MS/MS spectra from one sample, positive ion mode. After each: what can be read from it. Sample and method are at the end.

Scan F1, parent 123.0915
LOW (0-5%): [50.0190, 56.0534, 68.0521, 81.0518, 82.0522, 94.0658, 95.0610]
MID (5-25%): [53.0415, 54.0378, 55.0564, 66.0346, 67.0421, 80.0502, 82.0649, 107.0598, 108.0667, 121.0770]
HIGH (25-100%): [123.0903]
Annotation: Losses from the precursor: C2H4 to 95.0610. Fragments with one fitting formula: 108.0667 C3H10NO3+, 95.0610 C5H7N2+, 94.0658 C6H8N+, 82.0649 C5H8N+, 80.0502 C5H6N+, 66.0346 C4H4N+. Observed at 4.3 min.

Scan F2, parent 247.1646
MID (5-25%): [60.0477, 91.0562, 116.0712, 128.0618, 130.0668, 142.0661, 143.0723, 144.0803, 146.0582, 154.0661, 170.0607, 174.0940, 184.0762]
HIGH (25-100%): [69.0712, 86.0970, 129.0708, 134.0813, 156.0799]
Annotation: Ion C11H23N2O4+, likely [M+H]+ of C11H22N2O4; structure open. Likely class: Carboxylic acids and derivatives. (p = 0.73). Observed at 4.3 min.
Fragment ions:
- 69.0712 = C5H9+ (loss of C6H14N2O4)
- 86.0970 = C5H12N+ (loss of C6H11NO4)
- 116.0712 = C5H10NO2+ (loss of C6H13NO2)
- 129.0708 = C10H9+ (loss of CH14N2O4)
- 134.0813 = C5H12NO3+ (loss of C6H11NO)
- 144.0803 = C10H10N+ (loss of CH13NO4)

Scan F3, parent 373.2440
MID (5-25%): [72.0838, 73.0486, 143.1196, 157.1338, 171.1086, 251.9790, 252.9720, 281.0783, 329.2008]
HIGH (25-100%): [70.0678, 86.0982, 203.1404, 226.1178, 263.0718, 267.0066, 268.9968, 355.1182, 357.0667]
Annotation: Unassigned. Observed at 4.3 min.

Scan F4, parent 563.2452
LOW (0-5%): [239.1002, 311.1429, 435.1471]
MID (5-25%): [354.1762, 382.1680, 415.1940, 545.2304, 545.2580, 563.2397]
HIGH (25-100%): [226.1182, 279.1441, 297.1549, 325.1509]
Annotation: Best ion formula, uncertain: C25H35N6O9+. (p = 0.77). Observed at 4.3 min.
Fragment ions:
- 226.1182 = C10H16N3O3+
- 239.1002 = C6H15N4O6+
- 415.1940 = C16H27N6O7+ (loss of C9H8O2)

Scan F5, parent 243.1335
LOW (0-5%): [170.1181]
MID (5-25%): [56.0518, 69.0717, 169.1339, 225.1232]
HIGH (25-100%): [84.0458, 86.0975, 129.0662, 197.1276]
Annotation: Ion C11H19N2O4+, likely [M+H]+ of C11H18N2O4; structure open. Likely class: Carboxylic acids and derivatives. (p = 0.83). Observed at 4.3 min.
Structure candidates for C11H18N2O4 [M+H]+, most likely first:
- 3-(5-butan-2-yl-3,6-dioxopiperazin-2-yl)propanoic acid, CCC(C)C1NC(=O)C(CCC(=O)O)NC1=O: 0.04
- PyroglutamylIsoleucine, CCC(C)C(NC(=O)C1CCC(=O)N1)C(=O)O: 0.04
- Pyroglutamylleucine, CC(C)CC(NC(=O)C1CCC(=O)N1)C(=O)O: 0.04
- something else: 0.88
Fragment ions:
- 86.0975 = C5H12N+ (loss of C6H7NO4)
- 129.0662 = C5H9N2O2+ (loss of C6H10O2)
- 169.1339 = C9H17N2O+ (loss of C2H2O3)
- 170.1181 = C9H16NO2+ (loss of C2H3NO2)
- 197.1276 = C10H17N2O2+ (loss of CH2O2)
- 225.1232 = C11H17N2O3+ (loss of H2O)

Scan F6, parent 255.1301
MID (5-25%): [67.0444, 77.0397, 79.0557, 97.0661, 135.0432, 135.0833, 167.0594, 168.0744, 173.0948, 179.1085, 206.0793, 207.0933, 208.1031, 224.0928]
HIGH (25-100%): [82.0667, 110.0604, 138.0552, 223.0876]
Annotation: No annotation. Observed at 4.3 min.

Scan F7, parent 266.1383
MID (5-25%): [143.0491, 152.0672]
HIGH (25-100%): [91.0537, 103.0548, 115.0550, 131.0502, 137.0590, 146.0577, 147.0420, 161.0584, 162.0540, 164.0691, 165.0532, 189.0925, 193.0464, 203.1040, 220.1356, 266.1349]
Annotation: Fragments with one fitting formula: 115.0550 C9H7+, 103.0548 C8H7+. Observed at 4.3 min.

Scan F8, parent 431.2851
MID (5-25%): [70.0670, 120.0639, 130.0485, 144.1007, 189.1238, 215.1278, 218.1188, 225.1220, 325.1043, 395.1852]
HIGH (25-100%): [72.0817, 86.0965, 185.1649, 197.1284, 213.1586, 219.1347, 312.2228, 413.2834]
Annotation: Fragments with one fitting formula: 86.0965 C5H12N+, 72.0817 C4H10N+. Observed at 4.3 min.

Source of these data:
Source given for the study: vinegar
Mass spectrometer: Agilent 5977B,  TripleTOF5600
Material: commercial vinegar
Data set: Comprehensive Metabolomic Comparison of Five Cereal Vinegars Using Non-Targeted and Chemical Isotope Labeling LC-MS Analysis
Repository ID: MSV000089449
